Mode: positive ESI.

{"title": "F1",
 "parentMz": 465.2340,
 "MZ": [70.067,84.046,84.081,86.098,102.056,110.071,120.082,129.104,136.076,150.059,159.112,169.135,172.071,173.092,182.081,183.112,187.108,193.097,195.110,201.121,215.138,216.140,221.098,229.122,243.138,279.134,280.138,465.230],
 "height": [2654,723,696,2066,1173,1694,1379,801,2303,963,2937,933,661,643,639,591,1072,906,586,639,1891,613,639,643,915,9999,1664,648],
 "ann": ["","C4H6NO+","C5H10N+","","","C5H8N3+","C8H10N+","","C8H10NO+","","C7H15N2O2+","","C6H10N3O3+","C7H13N2O3+","C9H12NO3+","","C8H15N2O3+","","C5H15N4O4+","","","","","","","C14H19N2O4+","",""]}
Result: Ion formula probably C22H33N4O7+. Confidence 0.68. RT = 3.2 min

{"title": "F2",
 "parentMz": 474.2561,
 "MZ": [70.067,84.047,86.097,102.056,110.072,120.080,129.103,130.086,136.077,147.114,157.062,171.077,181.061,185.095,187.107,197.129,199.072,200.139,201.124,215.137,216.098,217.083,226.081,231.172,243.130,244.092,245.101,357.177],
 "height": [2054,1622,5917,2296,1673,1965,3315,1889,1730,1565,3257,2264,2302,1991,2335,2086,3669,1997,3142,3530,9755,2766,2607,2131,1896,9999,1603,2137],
 "ann": ["","","C5H12N+","","C5H8N3+","","C6H13N2O+","","C8H10NO+","C6H15N2O2+","C6H9N2O3+","C7H11N2O3+","C8H9N2O3+","C11H11N3+•","","C10H17N2O2+","C8H11N2O4+","","C9H17N2O3+","","C8H14N3O4+","C8H13N2O5+","","C11H23N2O3+","C6H19N4O6+","","C9H15N3O5+•","C15H25N4O6+"]}
Result: Likely formula C20H35N5O8 ([M+H]+, ion C20H36N5O8+). Confidence 0.94. RT = 3.3 min.
Ranked candidates for C20H35N5O8 [M+H]+: CC(C)CC(NC(=O)C(CCC(=O)O)NC(=O)C(N)CC(N)=O)C(=O)NC(C(=O)O)C(C)C (in silico), p=0.07; CCC(C)C(NC(=O)C(CCC(=O)O)NC(=O)C(N)CC(N)=O)C(=O)NC(C(=O)O)C(C)C (in silico), p=0.04; something else, p=0.89

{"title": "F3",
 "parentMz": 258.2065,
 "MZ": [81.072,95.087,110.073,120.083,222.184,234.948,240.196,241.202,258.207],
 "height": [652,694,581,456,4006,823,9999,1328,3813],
 "ann": ["","C7H11+","","","","","C14H26NO2+ (loss of H2O)","","C14H28NO3+ precursor"]}
Result: Likely formula C14H27NO3 ([M+H]+, ion C14H28NO3+). This scan alone may not settle the call. Confidence 0.90. RT = 3.5 min

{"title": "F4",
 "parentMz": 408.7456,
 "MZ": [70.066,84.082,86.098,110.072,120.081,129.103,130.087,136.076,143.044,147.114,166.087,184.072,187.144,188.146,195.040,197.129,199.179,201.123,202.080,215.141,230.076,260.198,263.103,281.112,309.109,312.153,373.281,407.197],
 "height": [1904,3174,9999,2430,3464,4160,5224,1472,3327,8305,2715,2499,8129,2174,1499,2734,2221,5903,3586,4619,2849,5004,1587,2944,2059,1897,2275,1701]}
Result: Fragments with one fitting formula: 166.087 C9H12NO2+, 147.114 C6H15N2O2+, 136.076 C8H10NO+, 130.087 C6H12NO2+, 129.103 C6H13N2O+, 120.081 C8H10N+. Formula: undetermined. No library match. RT = 3.6 min

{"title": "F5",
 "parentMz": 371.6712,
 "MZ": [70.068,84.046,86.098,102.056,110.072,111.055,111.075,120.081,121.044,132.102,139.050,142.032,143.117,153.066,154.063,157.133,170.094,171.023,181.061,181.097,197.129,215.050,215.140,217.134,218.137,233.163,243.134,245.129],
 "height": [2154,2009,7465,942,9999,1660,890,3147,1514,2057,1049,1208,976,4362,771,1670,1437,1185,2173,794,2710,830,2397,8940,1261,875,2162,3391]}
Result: Fragments with one fitting formula: 139.050 C6H7N2O2+, 132.102 C6H14NO2+, 120.081 C8H10N+, 111.055 C5H7N2O+. Formula: undetermined. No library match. RT = 3.6 min

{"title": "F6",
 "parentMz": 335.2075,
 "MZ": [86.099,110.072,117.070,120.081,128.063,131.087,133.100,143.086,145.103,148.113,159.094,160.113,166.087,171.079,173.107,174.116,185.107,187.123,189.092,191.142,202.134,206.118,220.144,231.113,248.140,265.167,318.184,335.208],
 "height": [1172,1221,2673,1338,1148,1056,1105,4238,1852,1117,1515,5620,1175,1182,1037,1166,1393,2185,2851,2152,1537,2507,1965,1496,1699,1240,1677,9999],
 "ann": ["","C5H8N3+","C9H9+","C8H10N+","C10H8+•","C10H11+","","C11H11+","","C10H14N+","","C11H14N+","C9H12NO2+","C10H9N3+•","","C11H14N2+•","","C12H15N2+","C12H13O2+","C11H17N3+•","C12H16N3+","C12H16NO2+","","C13H15N2O2+","C13H18N3O2+ (loss of C4H9NO)","C13H21N4O2+ (loss of C4H6O)","","C17H27N4O3+ precursor"]}
Result: Likely formula C17H26N4O3 ([M+H]+, ion C17H27N4O3+). Confidence 0.75. RT = 3.6 min

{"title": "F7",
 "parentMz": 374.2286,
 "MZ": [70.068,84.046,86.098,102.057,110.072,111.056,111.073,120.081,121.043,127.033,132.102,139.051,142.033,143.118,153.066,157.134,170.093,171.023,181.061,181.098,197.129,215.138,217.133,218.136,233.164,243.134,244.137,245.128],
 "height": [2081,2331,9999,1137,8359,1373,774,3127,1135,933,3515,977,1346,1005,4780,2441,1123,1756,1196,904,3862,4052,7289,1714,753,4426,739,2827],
 "ann": ["","","","","C5H8N3+","C5H7N2O+","","C8H10N+","","","C6H14NO2+","C6H7N2O2+","","C7H15N2O+","C7H9N2O2+","C8H17N2O+","C7H12N3O2+","","C8H9N2O3+","C9H13N2O2+","C10H17N2O2+","","","","","C11H19N2O4+","",""]}
Result: Likely formula C17H31N3O6 ([M+H]+, ion C17H32N3O6+). Confidence 0.72. RT = 3.6 min

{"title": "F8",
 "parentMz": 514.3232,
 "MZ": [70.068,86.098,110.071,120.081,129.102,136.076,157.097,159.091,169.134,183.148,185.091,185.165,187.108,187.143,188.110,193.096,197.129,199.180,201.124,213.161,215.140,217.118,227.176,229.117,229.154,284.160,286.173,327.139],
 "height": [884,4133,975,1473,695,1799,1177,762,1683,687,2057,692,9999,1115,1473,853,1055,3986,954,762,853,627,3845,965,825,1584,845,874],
 "ann": ["","","C5H8N3+","C8H10N+","C6H13N2O+","C8H10NO+","","","C9H17N2O+","","C6H11N5O2+•","C10H21N2O+","C8H15N2O3+","","","","C10H17N2O2+","C11H23N2O+","C9H17N2O3+","C11H21N2O2+","C10H19N2O3+","","C12H23N2O2+","","","","C8H24N5O6+",""]}
Result: Ion formula probably C24H44N5O7+. This ion alone may not settle the call. Confidence 0.51. RT = 3.7 min

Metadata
Species: Mus musculus
Acquired on: maXis
Study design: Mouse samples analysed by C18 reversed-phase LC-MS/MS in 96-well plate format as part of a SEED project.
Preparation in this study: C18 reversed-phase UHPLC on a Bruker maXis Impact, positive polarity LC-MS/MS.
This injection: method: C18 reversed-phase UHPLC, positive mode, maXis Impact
Data set: SEED - select analysis files
Repository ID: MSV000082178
